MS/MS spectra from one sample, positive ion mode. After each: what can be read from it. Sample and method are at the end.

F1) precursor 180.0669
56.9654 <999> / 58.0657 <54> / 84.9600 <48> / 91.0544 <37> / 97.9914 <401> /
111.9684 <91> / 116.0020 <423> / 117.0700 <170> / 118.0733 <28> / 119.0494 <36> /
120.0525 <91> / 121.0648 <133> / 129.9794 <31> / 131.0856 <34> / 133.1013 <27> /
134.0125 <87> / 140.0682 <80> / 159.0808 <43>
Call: Probably not a sample metabolite as such: calcium adduct ion, CaC6H15NONa+. RT 145 s.

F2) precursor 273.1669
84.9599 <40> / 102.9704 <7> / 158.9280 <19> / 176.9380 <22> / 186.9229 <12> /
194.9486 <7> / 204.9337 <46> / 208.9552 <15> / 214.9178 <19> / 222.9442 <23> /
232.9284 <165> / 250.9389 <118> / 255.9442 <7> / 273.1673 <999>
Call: Likely inorganic or metal-containing ion. RT 146 s.

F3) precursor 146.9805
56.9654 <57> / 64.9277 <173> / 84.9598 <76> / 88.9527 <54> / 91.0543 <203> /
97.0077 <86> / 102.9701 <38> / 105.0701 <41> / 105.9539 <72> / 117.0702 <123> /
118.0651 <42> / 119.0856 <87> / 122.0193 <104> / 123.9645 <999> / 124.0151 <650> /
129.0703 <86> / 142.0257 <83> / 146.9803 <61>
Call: Formula: undetermined. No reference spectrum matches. RT 147 s.

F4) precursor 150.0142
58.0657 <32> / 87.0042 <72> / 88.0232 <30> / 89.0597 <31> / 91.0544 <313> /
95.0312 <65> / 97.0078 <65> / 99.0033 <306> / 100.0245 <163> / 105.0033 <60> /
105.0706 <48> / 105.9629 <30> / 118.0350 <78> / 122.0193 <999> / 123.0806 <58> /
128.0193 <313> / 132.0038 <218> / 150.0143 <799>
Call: Mass differences fit H2O to 132.0038, CO to 122.0193. Formula: undetermined. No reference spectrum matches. RT 148 s.

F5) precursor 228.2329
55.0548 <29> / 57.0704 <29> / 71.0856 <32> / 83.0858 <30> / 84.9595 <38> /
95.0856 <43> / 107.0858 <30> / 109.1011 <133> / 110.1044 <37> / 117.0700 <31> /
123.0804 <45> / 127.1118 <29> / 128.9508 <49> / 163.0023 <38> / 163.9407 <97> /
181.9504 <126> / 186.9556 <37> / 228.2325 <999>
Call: Small ions: 127.1118 C8H15O+, 83.0858 C6H11+, 71.0856 C5H11+, 57.0704 C4H9+, 55.0548 C4H7+. Formula: undetermined. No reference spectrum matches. RT 149 s.

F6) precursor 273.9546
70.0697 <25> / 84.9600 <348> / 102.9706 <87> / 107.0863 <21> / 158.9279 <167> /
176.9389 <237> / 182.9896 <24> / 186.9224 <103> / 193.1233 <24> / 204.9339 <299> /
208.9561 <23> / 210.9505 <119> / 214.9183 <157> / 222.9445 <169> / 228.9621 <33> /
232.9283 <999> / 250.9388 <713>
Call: Likely inorganic or metal-containing ion. RT 150 s.

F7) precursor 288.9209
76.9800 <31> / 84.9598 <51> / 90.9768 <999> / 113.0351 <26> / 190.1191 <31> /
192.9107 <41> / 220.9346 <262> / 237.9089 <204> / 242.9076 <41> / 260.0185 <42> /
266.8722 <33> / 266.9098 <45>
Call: Likely inorganic or metal-containing ion. RT 151 s.

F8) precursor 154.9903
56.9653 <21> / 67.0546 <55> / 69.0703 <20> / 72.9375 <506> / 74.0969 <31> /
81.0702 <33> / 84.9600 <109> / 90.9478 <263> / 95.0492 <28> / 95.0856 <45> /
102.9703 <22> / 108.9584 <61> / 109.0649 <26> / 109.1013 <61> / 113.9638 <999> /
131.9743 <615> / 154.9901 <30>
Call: Likely inorganic or metal-containing ion. RT 152 s.

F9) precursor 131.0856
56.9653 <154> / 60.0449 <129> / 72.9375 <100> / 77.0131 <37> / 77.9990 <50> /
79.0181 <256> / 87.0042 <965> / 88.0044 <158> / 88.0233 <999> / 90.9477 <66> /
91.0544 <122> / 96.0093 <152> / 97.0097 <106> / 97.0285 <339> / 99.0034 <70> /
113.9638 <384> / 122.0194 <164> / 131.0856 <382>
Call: Tentative composition C10H11+. This scan alone may not settle the call. Much of the strong signal is not assigned to this ion. RT 153 s.

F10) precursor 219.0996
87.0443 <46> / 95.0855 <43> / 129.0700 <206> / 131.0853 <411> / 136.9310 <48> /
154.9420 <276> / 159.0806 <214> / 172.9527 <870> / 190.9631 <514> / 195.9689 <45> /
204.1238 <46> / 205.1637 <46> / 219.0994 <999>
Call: Likely inorganic or metal-containing ion. This scan alone may not settle the call. RT 154 s.

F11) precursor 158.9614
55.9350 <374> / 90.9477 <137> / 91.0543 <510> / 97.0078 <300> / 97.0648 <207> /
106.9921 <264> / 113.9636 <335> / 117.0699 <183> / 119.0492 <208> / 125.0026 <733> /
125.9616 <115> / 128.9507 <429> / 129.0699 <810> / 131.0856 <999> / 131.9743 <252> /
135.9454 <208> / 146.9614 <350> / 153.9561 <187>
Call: Probably not a sample metabolite as such: iron adduct ion, FeC3H5NO3+. RT 154 s.

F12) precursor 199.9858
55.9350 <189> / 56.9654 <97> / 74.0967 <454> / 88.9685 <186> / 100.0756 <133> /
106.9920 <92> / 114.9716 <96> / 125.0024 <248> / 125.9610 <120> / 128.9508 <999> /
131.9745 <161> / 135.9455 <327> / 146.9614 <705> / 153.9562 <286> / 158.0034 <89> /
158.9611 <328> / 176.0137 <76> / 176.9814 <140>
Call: Likely inorganic or metal-containing ion. RT 154 s.

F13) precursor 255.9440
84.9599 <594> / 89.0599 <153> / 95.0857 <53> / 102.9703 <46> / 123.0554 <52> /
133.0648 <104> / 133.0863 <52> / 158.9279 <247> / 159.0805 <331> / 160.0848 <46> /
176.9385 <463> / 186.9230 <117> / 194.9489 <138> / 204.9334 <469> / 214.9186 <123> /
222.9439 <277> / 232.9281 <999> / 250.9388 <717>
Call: Likely inorganic or metal-containing ion. RT 154 s.

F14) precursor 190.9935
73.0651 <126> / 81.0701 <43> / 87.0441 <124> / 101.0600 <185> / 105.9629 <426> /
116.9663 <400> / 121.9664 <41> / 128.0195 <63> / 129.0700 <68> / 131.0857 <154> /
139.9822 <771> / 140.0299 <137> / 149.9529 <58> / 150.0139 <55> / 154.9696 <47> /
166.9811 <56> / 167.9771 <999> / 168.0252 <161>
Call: Likely inorganic or metal-containing ion. RT 155 s.

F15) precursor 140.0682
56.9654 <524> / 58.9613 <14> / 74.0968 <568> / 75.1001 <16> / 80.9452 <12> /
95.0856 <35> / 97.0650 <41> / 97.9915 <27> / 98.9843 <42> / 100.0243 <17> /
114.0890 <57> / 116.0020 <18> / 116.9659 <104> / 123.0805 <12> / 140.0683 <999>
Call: Formula: undetermined. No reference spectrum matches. RT 155 s.

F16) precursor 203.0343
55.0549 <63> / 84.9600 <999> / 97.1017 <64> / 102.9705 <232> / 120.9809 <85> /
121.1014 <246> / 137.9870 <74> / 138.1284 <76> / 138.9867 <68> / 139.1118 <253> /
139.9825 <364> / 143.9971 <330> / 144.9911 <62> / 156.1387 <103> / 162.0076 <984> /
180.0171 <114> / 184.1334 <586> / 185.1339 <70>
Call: Probably not a sample metabolite as such: calcium adduct ion, CaC5H11N2O4+. RT 156 s.

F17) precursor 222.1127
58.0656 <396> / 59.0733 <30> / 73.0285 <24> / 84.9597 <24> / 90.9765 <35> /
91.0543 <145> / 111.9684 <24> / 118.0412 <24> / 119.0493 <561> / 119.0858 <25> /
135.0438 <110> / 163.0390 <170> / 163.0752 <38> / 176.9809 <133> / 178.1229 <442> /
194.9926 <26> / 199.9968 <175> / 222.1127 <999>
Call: Tentative composition C12H16NO3+. RT 156 s.
Peak assignments: 58.0656 C3H8N+ | 73.0285 C3H5O2+ | 91.0543 C7H7+ | 119.0493 C8H7O+ | 119.0858 C9H11+ | 135.0438 C8H7O2+ | 163.0390 C9H7O3+ | 163.0752 C10H11O2+ | 178.1229 C11H16NO+ | 222.1127 precursor

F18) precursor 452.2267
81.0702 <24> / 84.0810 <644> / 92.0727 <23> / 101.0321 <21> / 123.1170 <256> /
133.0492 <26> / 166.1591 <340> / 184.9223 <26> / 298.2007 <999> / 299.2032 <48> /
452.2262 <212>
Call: Tentatively COC(=O)CCC(=O)OCCN1C(C)(C)CC(OC(=O)CCC(=O)OC)CC1(C)C (C21H35NO8, [M+Na]+). RT 156 s.
Candidates for C21H35NO8 [M+Na]+, with the chance of each: COC(=O)CCC(=O)OCCN1C(C)(C)CC(OC(=O)CCC(=O)OC)CC1(C)C 0.52 | something else 0.48
Peak assignments: 84.0810 C5H10N+ | 123.1170 C9H15+ | 166.1591 C11H20N+ | 298.2007 C16H28NO4+ | 452.2262 precursor

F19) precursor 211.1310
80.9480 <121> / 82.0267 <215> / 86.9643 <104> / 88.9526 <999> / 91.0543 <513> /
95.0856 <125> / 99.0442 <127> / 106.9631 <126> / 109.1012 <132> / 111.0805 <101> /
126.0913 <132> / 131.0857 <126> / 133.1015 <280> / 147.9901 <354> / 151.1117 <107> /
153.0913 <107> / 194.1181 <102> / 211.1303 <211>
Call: Small ions: 111.0805 C7H11O+, 109.1012 C8H13+, 99.0442 C5H7O2+, 95.0856 C7H11+, 91.0543 C7H7+. Possible markers: 91.0543 (benzyl or tropylium). Formula: undetermined. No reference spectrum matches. RT 157 s.

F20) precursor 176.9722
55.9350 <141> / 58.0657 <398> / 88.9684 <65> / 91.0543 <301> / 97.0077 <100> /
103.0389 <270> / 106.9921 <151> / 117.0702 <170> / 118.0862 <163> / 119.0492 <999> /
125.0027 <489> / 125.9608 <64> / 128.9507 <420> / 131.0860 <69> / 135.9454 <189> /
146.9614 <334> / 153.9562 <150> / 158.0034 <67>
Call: Probably not a sample metabolite as such: iron adduct ion, FeC3H7NO4+. This scan alone may not settle the call. RT 157 s.

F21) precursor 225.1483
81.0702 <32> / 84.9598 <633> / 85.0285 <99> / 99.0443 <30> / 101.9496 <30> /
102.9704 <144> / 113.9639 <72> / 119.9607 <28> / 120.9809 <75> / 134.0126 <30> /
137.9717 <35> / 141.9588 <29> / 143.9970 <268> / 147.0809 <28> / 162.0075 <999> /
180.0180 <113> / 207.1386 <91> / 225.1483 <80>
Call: Tentative composition C13H21O3+. This scan alone may not settle the call. Much of the strong signal is not assigned to this ion. RT 158 s.

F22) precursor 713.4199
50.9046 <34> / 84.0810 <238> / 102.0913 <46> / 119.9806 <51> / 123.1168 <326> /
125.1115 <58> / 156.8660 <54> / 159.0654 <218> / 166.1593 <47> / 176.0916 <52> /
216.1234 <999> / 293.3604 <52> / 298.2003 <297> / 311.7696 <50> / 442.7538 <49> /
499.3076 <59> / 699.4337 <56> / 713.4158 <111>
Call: Tentative composition C36H61N2O12+. RT 161 s.
Peak assignments: 84.0810 C5H10N+ | 102.0913 C5H12NO+ | 123.1168 C9H15+ | 159.0654 C7H11O4+ | 166.1593 C11H20N+ | 176.0916 C7H14NO4+ | 216.1234 C10H18NO4+ | 298.2003 C16H28NO4+ | 713.4158 precursor

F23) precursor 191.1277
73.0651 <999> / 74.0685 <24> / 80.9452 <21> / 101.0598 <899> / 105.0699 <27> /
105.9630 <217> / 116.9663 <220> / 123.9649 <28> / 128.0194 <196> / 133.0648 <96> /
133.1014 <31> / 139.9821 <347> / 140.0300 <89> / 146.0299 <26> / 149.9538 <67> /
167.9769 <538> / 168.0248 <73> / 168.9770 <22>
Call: Ion C9H19O4+, likely [M+H]+ of C9H18O4; structure open. RT 163 s.
Candidates for C9H18O4 [M+H]+, with the chance of each: 1-(1-methoxypropan-2-yloxy)propan-2-yl acetate, COCC(C)OCC(C)OC(C)=O 0.24 | something else 0.76
Peak assignments: 73.0651 C4H9O+ | 101.0598 C5H9O2+

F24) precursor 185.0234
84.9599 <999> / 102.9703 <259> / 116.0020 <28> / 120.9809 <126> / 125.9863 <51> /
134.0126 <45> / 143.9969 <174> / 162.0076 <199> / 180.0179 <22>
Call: Probably not a sample metabolite as such: calcium adduct ion, CaC5H9N2O3+. RT 163 s.

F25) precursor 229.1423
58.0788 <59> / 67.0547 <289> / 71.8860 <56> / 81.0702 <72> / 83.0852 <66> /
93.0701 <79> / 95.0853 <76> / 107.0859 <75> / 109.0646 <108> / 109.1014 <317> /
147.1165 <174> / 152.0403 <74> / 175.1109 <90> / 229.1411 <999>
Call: Mass differences fit 3 H2O to 175.1109, C6H10O4 to 83.0852. Small ions: 109.1014 C8H13+, 107.0859 C8H11+, 95.0853 C7H11+, 93.0701 C7H9+, 83.0852 C6H11+, 81.0702 C6H9+, 67.0547 C5H7+. Formula candidates: C12H21O4+, score 0.39. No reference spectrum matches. RT 164 s.

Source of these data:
Source: Homo sapiens
Mass spectrometer: Q Exactive
Study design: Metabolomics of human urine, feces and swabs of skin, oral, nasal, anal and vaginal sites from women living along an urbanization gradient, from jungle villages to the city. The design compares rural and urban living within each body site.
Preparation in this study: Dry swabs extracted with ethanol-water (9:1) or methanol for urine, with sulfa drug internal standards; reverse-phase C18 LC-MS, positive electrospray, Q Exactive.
Run type: standard
Method: C18 positive ESI, Q Exactive
Material: standard mix of compounds
Project: Amerindians UrbanizationGradient
